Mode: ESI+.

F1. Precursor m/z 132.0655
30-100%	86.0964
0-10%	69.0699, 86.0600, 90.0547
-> Composition C5H10NO3+; not identified further. A better scan would help confirm this. Much of the strong signal is not assigned to this ion. The spectrum may be mixed. It comes off at 9.1 min. Collision energy 40.

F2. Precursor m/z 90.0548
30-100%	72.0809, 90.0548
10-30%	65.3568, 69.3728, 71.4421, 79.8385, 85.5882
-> Composition C3H8NO2+; not identified further. A better scan would help confirm this. Much of the strong signal is not assigned to this ion. It comes off at 9.1 min. Collision energy 40.

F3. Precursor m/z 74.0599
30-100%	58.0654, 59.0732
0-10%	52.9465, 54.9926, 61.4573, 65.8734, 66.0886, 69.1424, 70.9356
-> Composition C3H8NO+; not identified further. It comes off at 9.2 min. Collision energy 40.

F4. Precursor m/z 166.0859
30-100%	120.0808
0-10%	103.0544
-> Likely formula C9H11NO2 ([M+H]+, ion C9H12NO2+). A better scan would help confirm this. (p = 0.84). It comes off at 9.3 min. Collision energy 40.
Candidates for C9H11NO2 [M+H]+, with the chance of each: Phenylalanine, NC(Cc1ccccc1)C(=O)O: 32%; Atrolactamide, CC(O)(C(N)=O)c1ccccc1: 3%; none of these: 65%

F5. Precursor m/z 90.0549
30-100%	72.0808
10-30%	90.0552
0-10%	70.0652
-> Composition C3H8NO2+; not identified further. Much of the strong signal is not assigned to this ion. It comes off at 9.3 min. Collision energy 40.

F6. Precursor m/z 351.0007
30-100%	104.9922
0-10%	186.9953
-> Reads as salt cluster ion (C8H12O8Na5+). (p = 0.91). It comes off at 9.4 min. Collision energy 40.

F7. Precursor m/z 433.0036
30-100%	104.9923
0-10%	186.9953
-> Reads as salt cluster ion (C10H15O10Na6+). (p = 0.87). It comes off at 9.5 min. Collision energy 40.

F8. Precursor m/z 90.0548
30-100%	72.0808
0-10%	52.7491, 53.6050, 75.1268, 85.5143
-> Composition C3H8NO2+; not identified further. A better scan would help confirm this. Much of the strong signal is not assigned to this ion. It comes off at 9.5 min. Collision energy 40.

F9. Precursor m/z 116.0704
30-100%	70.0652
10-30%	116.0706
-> Composition C5H10NO2+; not identified further. A better scan would help confirm this. (p = 0.98). It comes off at 9.6 min. Collision energy 40.

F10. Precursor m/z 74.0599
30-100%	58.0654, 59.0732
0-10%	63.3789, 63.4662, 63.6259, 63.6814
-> Composition C3H8NO+; not identified further. It comes off at 9.6 min. Collision energy 40.

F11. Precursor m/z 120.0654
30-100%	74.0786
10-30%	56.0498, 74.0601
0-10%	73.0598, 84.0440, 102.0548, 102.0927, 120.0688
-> Composition C4H10NO3+; not identified further. Much of the strong signal is not assigned to this ion. The spectrum may be mixed. It comes off at 9.7 min. Collision energy 40.

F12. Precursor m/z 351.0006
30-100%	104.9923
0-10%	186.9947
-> Reads as salt cluster ion (C8H12O8Na5+). (p = 0.93). It comes off at 9.7 min. Collision energy 40.

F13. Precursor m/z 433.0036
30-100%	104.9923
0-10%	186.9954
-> Reads as salt cluster ion (C10H15O10Na6+). (p = 0.87). It comes off at 9.7 min. Collision energy 40.

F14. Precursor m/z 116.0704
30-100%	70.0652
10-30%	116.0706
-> Composition C5H10NO2+; not identified further. A better scan would help confirm this. (p = 0.98). It comes off at 9.8 min. Collision energy 40.

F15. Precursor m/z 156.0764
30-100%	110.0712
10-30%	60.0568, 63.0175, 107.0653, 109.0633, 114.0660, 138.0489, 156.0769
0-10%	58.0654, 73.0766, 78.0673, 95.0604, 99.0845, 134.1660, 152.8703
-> Likely histidine, NC(Cc1c[nH]cn1)C(=O)O (C6H9N3O2, [M+H]+). (p = 0.83) The spectrum may be mixed. It comes off at 9.8 min. Collision energy 40.
Candidates for C6H9N3O2 [M+H]+, with the chance of each: histidine, NC(Cc1c[nH]cn1)C(=O)O: 83%; none of these: 17%

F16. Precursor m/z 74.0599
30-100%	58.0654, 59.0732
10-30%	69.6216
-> Composition C3H8NO+; not identified further. It comes off at 9.8 min. Collision energy 40.

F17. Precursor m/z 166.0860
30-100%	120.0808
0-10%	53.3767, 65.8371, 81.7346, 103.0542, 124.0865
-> Phenylalanine, NC(Cc1ccccc1)C(=O)O; C9H11NO2, [M+H]+. No standard was run. (p = 0.94) The spectrum may be mixed. It comes off at 9.8 min. Collision energy 40.
Candidates for C9H11NO2 [M+H]+, with the chance of each: Phenylalanine, NC(Cc1ccccc1)C(=O)O: 94%; none of these: 6%

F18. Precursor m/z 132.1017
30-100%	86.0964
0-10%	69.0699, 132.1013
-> Likely formula C6H13NO2 ([M+H]+, ion C6H14NO2+). (p = 0.88). It comes off at 9.9 min. Collision energy 40.
Candidates for C6H13NO2 [M+H]+, with the chance of each: Leucine, CC(C)CC(N)C(=O)O: 34%; Isoleucine, CCC(C)C(N)C(=O)O: 8%; none of these: 58%

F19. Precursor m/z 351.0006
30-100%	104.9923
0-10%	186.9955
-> Reads as salt cluster ion (C8H12O8Na5+). (p = 0.91). It comes off at 9.9 min. Collision energy 40.

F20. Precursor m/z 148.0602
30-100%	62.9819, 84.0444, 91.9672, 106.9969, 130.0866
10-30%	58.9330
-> Composition C5H10NO4+; not identified further. Much of the strong signal is not assigned to this ion. The spectrum may be mixed. It comes off at 9.9 min. Collision energy 40.

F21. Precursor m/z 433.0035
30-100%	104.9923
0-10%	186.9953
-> Reads as salt cluster ion (C10H15O10Na6+). (p = 0.87). It comes off at 9.9 min. Collision energy 40.

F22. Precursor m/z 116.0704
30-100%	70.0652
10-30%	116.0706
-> Proline, O=C(O)C1CCCN1; C5H9NO2, [M+H]+. No standard was run. A better scan would help confirm this. (p = 0.90). It comes off at 10.0 min. Collision energy 40.
Candidates for C5H9NO2 [M+H]+, with the chance of each: Proline, O=C(O)C1CCCN1: 90%; none of these: 10%

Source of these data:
Source: Mus musculus
Acquired on: Thermo Q Exactive Orbitrap
Dose: 100 mg/kg
Time: 2 hours after treatment
Treatment: arginase inhibitor CB-1158
Material: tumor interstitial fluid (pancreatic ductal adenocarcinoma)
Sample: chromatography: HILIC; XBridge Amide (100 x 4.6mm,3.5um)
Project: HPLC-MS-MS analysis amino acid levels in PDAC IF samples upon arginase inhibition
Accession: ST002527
